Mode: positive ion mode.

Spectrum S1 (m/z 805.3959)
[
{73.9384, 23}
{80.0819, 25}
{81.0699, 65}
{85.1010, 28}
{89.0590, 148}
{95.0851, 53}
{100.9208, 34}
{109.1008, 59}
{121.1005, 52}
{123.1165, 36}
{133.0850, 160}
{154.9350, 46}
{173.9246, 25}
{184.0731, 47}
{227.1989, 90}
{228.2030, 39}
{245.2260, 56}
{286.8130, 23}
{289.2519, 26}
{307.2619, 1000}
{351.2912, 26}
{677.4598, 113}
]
By mass alone: 121.1005 C9H13+, 109.1008 C8H13+, 95.0851 C7H11+, 89.0590 C4H9O2+, 81.0699 C6H9+. tR 611 s.

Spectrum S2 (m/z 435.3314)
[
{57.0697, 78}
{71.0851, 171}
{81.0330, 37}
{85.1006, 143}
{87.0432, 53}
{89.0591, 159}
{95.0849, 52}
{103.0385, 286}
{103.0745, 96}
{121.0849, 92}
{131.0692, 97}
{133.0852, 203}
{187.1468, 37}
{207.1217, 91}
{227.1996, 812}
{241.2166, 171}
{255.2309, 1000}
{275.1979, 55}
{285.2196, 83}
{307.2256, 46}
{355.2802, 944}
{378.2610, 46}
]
Ion formula probably C23H47O7+. (p = 0.51). tR 601 s.
Assigned peaks: 255.2309 = C16H31O2+ (C7H16O5 lost); 227.1996 = C14H27O2+; 207.1217 = C9H19O5+; 131.0692 = C6H11O3+; 121.0849 = C5H13O3+; 103.0745 = C5H11O2+; 103.0385 = C4H7O3+; 95.0849 = C7H11+; 89.0591 = C4H9O2+; 87.0432 = C4H7O2+; 85.1006 = C6H13+; 71.0851 = C5H11+; 57.0697 = C4H9+

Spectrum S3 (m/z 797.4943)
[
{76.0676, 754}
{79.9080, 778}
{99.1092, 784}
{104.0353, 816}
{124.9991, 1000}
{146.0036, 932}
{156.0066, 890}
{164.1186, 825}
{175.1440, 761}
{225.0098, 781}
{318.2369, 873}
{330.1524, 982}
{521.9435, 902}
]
Ion formula probably C36H79O14P2+. Another ion of the same compound would help confirm this. tR 559 s.

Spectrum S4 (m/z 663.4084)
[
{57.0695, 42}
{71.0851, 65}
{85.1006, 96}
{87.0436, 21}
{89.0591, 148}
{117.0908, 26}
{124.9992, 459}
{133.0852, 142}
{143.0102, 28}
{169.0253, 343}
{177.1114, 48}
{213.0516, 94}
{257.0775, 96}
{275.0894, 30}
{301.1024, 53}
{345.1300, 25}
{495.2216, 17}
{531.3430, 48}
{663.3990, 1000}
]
Ranked ion formulas (unconfirmed): C30H64O13P+, score 0.63; C35H60NaO10+, score 0.30. The first would be C30H63O13P as [M+H]+. Under C30H64O13P+: peaks explained: 531.3430 C28H52O7P+, 345.1300 C12H26O9P+, 301.1024 C10H22O8P+, 275.0894 C15H15O5+, 257.0775 C8H18O7P+, 213.0516 C6H14O6P+, 177.1114 C8H17O4+, 169.0253 C4H10O5P+, 143.0102 C2H8O5P+, 124.9992 C2H6O4P+, 117.0908 C6H13O2+, 89.0591 C4H9O2+, 87.0436 C4H7O2+, 85.1006 C6H13+, 71.0851 C5H11+, 57.0695 C4H9+. tR 556 s.

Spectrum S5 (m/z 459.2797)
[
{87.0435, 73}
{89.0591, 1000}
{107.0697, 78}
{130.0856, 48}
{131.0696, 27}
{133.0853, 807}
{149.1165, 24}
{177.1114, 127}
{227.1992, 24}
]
[M+H]+ of C20H42O11; probably decaethylene glycol, OCCOCCOCCOCCOCCOCCOCCOCCOCCOCCO or a near isomer. (p = 0.88). tR 514 s.
Assigned peaks: 177.1114 = C8H17O4+; 107.0697 = C4H11O3+; 89.0591 = C4H9O2+; 87.0435 = C4H7O2+
Possible structures for C20H42O11 [M+H]+ (probability): decaethylene glycol, OCCOCCOCCOCCOCCOCCOCCOCCOCCOCCO 0.45; not listed 0.55

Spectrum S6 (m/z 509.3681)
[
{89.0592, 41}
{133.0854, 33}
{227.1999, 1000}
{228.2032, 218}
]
Ion formula probably C26H53O9+. (p = 0.74). tR 595 s.
Assigned peaks: 227.1999 = C14H27O2+; 89.0592 = C4H9O2+

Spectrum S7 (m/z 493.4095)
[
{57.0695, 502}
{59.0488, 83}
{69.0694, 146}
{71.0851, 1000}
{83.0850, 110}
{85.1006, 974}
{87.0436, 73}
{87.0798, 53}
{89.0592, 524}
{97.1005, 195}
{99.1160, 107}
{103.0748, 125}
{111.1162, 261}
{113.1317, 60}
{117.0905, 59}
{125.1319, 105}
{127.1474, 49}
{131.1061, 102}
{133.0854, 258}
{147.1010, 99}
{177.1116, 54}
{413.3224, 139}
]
Ion formula probably C27H57O7+. (p = 0.70). tR 628 s.
Assigned peaks: 413.3224 = C24H45O5+ (C3H12O2 lost); 147.1010 = C7H15O3+; 131.1061 = C7H15O2+; 127.1474 = C9H19+; 125.1319 = C9H17+; 117.0905 = C6H13O2+; 113.1317 = C8H17+; 111.1162 = C8H15+; 103.0748 = C5H11O2+; 99.1160 = C7H15+; 97.1005 = C7H13+; 87.0798 = C5H11O+; 87.0436 = C4H7O2+; 85.1006 = C6H13+; 83.0850 = C6H11+; 71.0851 = C5H11+; 69.0694 = C5H9+; 59.0488 = C3H7O+; 57.0695 = C4H9+
Possible structures for C27H56O7 [M+H]+ (probability): CCCCCCCCCCCCOCC(C)OCC(C)OCC(C)OCCOCCOCCO 0.30; CCCCCCCCCCCCCOCC(C)OCC(C)OCCOCCOCCOCCO 0.05; not listed 0.65

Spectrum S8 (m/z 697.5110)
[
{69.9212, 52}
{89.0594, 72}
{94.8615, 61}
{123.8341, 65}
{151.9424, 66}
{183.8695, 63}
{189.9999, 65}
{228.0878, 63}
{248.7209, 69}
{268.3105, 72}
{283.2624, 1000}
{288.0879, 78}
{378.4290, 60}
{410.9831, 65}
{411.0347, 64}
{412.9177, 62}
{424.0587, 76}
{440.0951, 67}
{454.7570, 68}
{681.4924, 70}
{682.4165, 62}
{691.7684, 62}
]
Ion formula probably C36H73O12+. Another ion of the same compound would help confirm this. (p = 0.54). tR 646 s.
Assigned peaks: 283.2624 = C18H35O2+; 89.0594 = C4H9O2+

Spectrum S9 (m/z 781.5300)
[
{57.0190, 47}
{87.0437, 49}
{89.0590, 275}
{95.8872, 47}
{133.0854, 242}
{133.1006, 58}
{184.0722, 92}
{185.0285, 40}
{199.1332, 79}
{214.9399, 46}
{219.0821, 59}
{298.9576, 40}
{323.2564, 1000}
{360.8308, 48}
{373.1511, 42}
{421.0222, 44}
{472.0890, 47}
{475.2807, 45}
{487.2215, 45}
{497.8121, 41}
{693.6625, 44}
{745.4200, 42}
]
By mass alone: 89.0590 C4H9O2+. tR 504 s.

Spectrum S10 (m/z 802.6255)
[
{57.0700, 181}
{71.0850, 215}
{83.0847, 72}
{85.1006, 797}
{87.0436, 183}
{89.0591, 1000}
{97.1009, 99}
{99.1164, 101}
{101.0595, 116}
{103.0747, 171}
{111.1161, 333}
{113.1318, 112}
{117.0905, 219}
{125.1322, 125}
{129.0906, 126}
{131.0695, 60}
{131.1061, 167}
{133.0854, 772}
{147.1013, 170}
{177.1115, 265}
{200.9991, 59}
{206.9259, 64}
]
Tentatively CCCCCCCCCCCCCCCCCOCCOCCOCCOCCOCCOCCOCCOCCOCCOCCOCCOCCO or a related isomer (C41H84O13, [M+NH4]+). Likely class: Organooxygen compounds. (p = 0.52). tR 642 s.
Assigned peaks: 177.1115 = C8H17O4+; 147.1013 = C7H15O3+; 131.1061 = C7H15O2+; 131.0695 = C6H11O3+; 129.0906 = C7H13O2+; 125.1322 = C9H17+; 117.0905 = C6H13O2+; 113.1318 = C8H17+; 111.1161 = C8H15+; 103.0747 = C5H11O2+; 101.0595 = C5H9O2+; 99.1164 = C7H15+; 97.1009 = C7H13+; 89.0591 = C4H9O2+; 87.0436 = C4H7O2+; 85.1006 = C6H13+; 83.0847 = C6H11+; 71.0850 = C5H11+; 57.0700 = C4H9+

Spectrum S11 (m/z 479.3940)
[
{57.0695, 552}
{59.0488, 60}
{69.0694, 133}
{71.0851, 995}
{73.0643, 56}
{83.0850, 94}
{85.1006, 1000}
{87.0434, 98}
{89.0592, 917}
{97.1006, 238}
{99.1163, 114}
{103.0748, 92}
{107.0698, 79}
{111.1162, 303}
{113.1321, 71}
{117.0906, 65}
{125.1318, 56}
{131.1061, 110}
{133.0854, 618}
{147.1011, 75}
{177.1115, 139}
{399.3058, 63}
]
Tentatively 3,6,9,12,15,18-Hexaoxadotriacontan-1-ol, CCCCCCCCCCCCCCOCCOCCOCCOCCOCCOCCO or a related isomer (C26H54O7, [M+H]+). Likely class: Organooxygen compounds. (p = 0.64). tR 620 s.
Assigned peaks: 147.1011 = C7H15O3+; 131.1061 = C7H15O2+; 125.1318 = C9H17+; 117.0906 = C6H13O2+; 113.1321 = C8H17+; 111.1162 = C8H15+; 107.0698 = C4H11O3+; 103.0748 = C5H11O2+; 99.1163 = C7H15+; 97.1006 = C7H13+; 87.0434 = C4H7O2+; 85.1006 = C6H13+; 83.0850 = C6H11+; 73.0643 = C4H9O+; 71.0851 = C5H11+; 69.0694 = C5H9+; 59.0488 = C3H7O+; 57.0695 = C4H9+
Possible structures for C26H54O7 [M+H]+ (probability): 3,6,9,12,15,18-Hexaoxadotriacontan-1-ol, CCCCCCCCCCCCCCOCCOCCOCCOCCOCCOCCO 0.64; not listed 0.36

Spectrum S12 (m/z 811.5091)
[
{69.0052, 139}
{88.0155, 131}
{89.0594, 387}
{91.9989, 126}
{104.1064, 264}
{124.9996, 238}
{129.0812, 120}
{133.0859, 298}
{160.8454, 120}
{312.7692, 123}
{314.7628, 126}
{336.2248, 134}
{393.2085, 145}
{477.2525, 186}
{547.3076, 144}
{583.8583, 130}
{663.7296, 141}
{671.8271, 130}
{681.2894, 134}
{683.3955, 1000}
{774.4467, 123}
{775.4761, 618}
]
By mass alone: 104.1064 C5H14NO+, 89.0594 C4H9O2+. tR 561 s.

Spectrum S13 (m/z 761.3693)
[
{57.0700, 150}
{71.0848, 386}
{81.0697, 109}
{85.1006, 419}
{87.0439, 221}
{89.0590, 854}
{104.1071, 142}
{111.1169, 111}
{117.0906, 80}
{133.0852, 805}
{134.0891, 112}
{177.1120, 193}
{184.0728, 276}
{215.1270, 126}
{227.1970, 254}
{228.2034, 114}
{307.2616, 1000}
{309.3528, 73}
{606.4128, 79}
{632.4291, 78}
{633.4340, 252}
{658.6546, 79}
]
By mass alone: 117.0906 C6H13O2+, 111.1169 C8H15+, 104.1071 C5H14NO+, 89.0590 C4H9O2+, 87.0439 C4H7O2+, 85.1006 C6H13+, 81.0697 C6H9+, 71.0848 C5H11+, 57.0700 C4H9+. tR 612 s.

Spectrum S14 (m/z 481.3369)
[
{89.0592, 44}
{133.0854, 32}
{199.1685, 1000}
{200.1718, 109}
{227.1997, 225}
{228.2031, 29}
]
Ranked ion formulas (unconfirmed): C24H49O9+, score 0.87. The first would be C24H48O9 as [M+H]+. Under C24H49O9+: main product ions: 227.1997 C14H27O2+, 199.1685 C12H23O2+, 89.0592 C4H9O2+. tR 546 s.

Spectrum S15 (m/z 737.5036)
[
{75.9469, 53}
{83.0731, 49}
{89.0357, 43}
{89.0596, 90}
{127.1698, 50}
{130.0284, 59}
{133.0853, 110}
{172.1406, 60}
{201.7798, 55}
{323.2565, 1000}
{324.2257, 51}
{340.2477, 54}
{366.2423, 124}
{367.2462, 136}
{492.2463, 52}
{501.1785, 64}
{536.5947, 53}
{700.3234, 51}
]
By mass alone: 89.0596 C4H9O2+. tR 500 s.

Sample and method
Source given for the study: environmental samples
MS platform: LTQ Orbitrap Elite
Sample metadata: method: LC-MS/MS positive mode, LTQ Orbitrap Elite; material: seawater or river water; site: Imperial Beach; setting: pier ocean water; extract: PPL solid-phase extraction; latitude and longitude as deposited: 32.58 N, 117.14 W
Title: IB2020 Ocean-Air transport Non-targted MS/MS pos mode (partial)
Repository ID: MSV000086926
